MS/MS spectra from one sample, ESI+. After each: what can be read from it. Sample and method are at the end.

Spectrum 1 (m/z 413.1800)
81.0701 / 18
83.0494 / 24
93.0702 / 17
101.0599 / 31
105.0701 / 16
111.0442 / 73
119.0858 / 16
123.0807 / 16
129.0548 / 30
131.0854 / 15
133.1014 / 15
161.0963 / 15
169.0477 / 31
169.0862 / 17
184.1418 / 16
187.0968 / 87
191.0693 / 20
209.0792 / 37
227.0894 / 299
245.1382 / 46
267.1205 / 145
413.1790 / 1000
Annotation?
Likely formula C18H30O9 ([M+Na]+, ion C18H30NaO9+). RT 6.7 min.
Peak assignments: 413.1790 = precursor; 267.1205 = C12H20NaO5+; 245.1382 = C12H21O5+; 227.0894 = C9H16NaO5+; 209.0792 = C9H14NaO4+; 187.0968 = C9H15O4+; 169.0862 = C9H13O3+; 169.0477 = C6H10NaO4+; 161.0963 = C11H13O+; 133.1014 = C10H13+; 131.0854 = C10H11+; 129.0548 = C6H9O3+; 123.0807 = C8H11O+; 119.0858 = C9H11+; 111.0442 = C6H7O2+; 105.0701 = C8H9+; 101.0599 = C5H9O2+; 93.0702 = C7H9+; 83.0494 = C5H7O+; 81.0701 = C6H9+

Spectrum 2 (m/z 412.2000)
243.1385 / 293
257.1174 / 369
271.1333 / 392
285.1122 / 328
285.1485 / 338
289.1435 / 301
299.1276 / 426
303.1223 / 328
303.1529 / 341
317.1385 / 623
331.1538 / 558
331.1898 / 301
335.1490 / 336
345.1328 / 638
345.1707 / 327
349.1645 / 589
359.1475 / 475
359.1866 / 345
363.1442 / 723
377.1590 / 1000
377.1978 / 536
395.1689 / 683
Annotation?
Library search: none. No formula scored well. RT 6.9 min.

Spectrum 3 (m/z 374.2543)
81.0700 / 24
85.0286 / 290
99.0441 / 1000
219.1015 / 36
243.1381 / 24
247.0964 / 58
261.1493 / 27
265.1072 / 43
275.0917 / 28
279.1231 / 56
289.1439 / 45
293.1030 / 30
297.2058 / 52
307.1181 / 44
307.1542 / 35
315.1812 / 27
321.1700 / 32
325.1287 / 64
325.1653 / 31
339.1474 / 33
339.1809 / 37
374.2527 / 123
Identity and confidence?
The ion is C19H36NO6+. A better scan would help confirm this. RT 7.0 min.
Peak assignments: 374.2527 = precursor; 297.2058 = C17H29O4+; 99.0441 = C5H7O2+; 85.0286 = C4H5O2+

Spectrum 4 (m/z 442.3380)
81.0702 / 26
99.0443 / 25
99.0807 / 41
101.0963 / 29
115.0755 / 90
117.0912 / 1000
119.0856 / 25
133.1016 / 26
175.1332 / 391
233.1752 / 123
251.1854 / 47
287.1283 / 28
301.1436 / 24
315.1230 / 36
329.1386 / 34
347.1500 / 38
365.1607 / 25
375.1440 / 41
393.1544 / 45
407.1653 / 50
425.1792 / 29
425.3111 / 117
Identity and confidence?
[M+NH4]+ of C21H44O8, probably PPG (7), CC(O)COC(C)COC(C)COC(C)COC(C)COC(C)COC(C)CO. RT 7.0 min.
Chance of each structure for C21H44O8 [M+NH4]+: PPG (7), CC(O)COC(C)COC(C)COC(C)COC(C)COC(C)COC(C)CO: 0.73; CC(O)COCC(C)OCC(C)OCC(C)OCC(C)OCC(C)OCC(C)O: 0.04; other: 0.23
Peak assignments: 425.3111 = C21H45O8+; 251.1854 = C12H27O5+; 233.1752 = C12H25O4+; 175.1332 = C9H19O3+; 117.0912 = C6H13O2+; 115.0755 = C6H11O2+; 99.0807 = C6H11O+

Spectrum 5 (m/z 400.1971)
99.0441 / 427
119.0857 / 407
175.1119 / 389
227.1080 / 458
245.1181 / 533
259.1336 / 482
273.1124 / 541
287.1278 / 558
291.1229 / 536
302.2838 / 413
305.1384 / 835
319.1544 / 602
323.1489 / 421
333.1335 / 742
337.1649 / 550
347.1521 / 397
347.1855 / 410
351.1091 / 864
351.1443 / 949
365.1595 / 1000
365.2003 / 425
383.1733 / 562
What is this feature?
Likely formula C19H26O8 ([M+NH4]+, ion C19H30NO8+). RT 7.0 min.
Peak assignments: 365.1595 = C19H25O7+; 351.1443 = C18H23O7+; 337.1649 = C18H25O6+; 333.1335 = C18H21O6+; 323.1489 = C17H23O6+; 319.1544 = C18H23O5+; 305.1384 = C17H21O5+; 291.1229 = C16H19O5+; 287.1278 = C17H19O4+; 273.1124 = C16H17O4+; 259.1336 = C16H19O3+; 175.1119 = C12H15O+; 119.0857 = C9H11+; 99.0441 = C5H7O2+

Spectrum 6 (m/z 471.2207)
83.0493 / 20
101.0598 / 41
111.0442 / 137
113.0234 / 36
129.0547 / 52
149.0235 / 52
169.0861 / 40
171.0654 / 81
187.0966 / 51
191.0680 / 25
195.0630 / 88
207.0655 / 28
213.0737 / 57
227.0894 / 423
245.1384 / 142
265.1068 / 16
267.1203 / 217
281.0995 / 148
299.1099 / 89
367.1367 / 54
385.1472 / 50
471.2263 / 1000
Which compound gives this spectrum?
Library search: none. Ranked ion formulas (unconfirmed): C21H36NaO10+ (100% of fragment height); C27H35O5S+ (92% of fragment height). By mass alone: 171.0654 C8H11O4+, 169.0861 C9H13O3+, 129.0547 C6H9O3+, 113.0234 C5H5O3+, 111.0442 C6H7O2+, 101.0598 C5H9O2+. RT 7.2 min.

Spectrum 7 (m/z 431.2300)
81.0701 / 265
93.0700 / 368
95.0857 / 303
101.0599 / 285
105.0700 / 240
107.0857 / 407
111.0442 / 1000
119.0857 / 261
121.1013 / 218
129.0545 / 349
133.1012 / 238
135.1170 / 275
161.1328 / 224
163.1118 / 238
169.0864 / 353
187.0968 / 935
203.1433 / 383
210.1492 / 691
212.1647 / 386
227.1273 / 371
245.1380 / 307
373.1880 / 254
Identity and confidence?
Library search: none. Ranked ion formulas (unconfirmed): C22H31N4O5+ (100% of fragment height). By mass alone: 169.0864 C9H13O3+, 163.1118 C11H15O+, 161.1328 C12H17+, 135.1170 C10H15+, 133.1012 C10H13+, 129.0545 C6H9O3+, 121.1013 C9H13+, 119.0857 C9H11+, 111.0442 C6H7O2+, 107.0857 C8H11+, 105.0700 C8H9+, 101.0599 C5H9O2+, 95.0857 C7H11+, 93.0700 C7H9+, 81.0701 C6H9+. RT 7.3 min.

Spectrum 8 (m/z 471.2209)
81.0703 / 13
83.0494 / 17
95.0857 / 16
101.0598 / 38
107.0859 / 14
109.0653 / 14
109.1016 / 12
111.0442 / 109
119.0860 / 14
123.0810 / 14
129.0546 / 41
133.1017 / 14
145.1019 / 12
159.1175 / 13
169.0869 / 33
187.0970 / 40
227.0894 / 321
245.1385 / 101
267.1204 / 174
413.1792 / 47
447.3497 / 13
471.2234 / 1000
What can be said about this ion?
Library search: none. Ranked ion formulas (unconfirmed): C21H36NaO10+ (90% of fragment height); C27H35O5S+ (90% of fragment height). By mass alone: 129.0546 C6H9O3+, 111.0442 C6H7O2+, 101.0598 C5H9O2+, 83.0494 C5H7O+. RT 7.4 min.

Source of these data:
Source given for the study: environmental samples
Mass spectrometer: Q Exactive
Preparation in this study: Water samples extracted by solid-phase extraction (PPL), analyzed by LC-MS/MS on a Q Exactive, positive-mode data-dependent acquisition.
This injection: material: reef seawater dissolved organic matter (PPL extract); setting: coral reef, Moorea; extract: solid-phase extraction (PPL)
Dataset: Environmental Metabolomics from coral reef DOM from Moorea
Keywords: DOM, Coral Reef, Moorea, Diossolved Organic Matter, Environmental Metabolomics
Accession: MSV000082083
